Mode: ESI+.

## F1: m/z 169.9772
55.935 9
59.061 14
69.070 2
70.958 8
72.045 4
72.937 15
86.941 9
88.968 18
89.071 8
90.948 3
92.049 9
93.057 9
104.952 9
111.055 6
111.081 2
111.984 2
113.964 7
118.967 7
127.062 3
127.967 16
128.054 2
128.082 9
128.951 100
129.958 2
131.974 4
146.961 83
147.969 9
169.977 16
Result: Reads as inorganic or metal-containing ion. (p = 0.80). RT 8.7 min.

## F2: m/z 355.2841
55.055 4
57.070 51 C4H9+
67.055 11 C5H7+
69.070 16 C5H9+
71.049 100 C4H7O+
71.086 44 C5H11+
81.070 25 C6H9+
83.086 10 C6H11+
85.101 26 C6H13+
95.085 44 C7H11+
97.101 12 C7H13+
103.075 3
109.101 25 C8H13+
111.117 8 C8H15+
123.117 11 C9H15+
137.133 4
151.148 2
193.194 3
211.205 17 C14H27O+ (loss of C7H12O3)
218.868 7
258.863 5
276.874 4
308.900 14
309.899 3
331.916 3
355.284 63 C21H39O4+ precursor
Result: Ion formula probably C21H39O4+. RT 8.7 min.

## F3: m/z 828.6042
69.070 3
81.070 4
83.085 3
87.044 3
89.060 31 C4H9O2+
95.085 3
97.101 2
133.086 16 C6H13O3+
177.112 4
309.278 100 C20H37O2+
310.281 9
353.304 2
Result: [M+NH4]+ of C42H82O14; a weak lead is CCCCCCCCC=CCCCCCCCC(=O)OCCOCCOCCOCCOCCOCCOCCOCCOCCOCCOCCOCCO or something close to it. (p = 0.69). RT 8.8 min.
Possible structures for C42H82O14 [M+NH4]+ (probability): CCCCCCCCC=CCCCCCCCC(=O)OCCOCCOCCOCCOCCOCCOCCOCCOCCOCCOCCOCCO, p=69%; other, p=31%

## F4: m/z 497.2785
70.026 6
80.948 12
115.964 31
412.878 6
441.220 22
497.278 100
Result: Composition C28H43NaO4P+; not identified further. This ion alone may not settle the call. RT 8.8 min.

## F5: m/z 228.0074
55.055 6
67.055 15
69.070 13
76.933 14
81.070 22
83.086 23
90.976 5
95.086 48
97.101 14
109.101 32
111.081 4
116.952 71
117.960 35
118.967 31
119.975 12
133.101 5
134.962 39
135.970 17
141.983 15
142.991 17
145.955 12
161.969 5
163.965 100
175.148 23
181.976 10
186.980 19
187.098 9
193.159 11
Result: Reads as inorganic or metal-containing ion. (p = 0.80). RT 8.8 min.

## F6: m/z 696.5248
69.070 4
81.070 3
83.086 3
89.060 20 C4H9O2+
95.085 2
133.086 11 C6H13O3+
177.112 2
309.278 100 C20H37O2+
310.281 12
Result: [M+NH4]+ of C36H70O11; a weak lead is CCCCCCCCC=CCCCCCCCC(=O)OCCOCCOCCOCCOCCOCCOCCOCCOCCO or something close to it. Likely class: Fatty Acyls. (p = 0.65). RT 8.8 min.
Possible structures for C36H70O11 [M+NH4]+ (probability): CCCCCCCCC=CCCCCCCCC(=O)OCCOCCOCCOCCOCCOCCOCCOCCOCCO, p=65%; other, p=35%

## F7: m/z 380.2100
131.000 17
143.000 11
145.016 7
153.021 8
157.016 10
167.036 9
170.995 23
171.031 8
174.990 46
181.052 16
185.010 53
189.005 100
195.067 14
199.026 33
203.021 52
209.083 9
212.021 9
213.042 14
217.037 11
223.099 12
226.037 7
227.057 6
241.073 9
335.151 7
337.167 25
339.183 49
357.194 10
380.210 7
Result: Reads as metal adduct ion. (p = 0.87). RT 8.8 min.

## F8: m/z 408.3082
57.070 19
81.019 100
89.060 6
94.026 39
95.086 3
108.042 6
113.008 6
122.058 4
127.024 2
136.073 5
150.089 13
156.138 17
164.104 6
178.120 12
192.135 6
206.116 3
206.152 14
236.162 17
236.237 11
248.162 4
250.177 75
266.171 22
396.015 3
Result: Small ions: 156.138 C9H18NO+, 89.060 C4H9O2+, 57.070 C4H9+. No confident formula. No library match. RT 8.8 min.

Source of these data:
Source given for the study: food fermentation metagenome
Instrument: Q Exactive
Preparation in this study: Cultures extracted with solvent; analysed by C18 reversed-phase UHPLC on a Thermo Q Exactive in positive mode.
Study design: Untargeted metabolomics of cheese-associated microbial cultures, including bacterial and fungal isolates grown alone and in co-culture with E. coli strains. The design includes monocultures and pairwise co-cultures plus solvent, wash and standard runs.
Method: C18 RP-UHPLC positive, Q Exactive
Dataset: cheese cultures - Jan 2018
Repository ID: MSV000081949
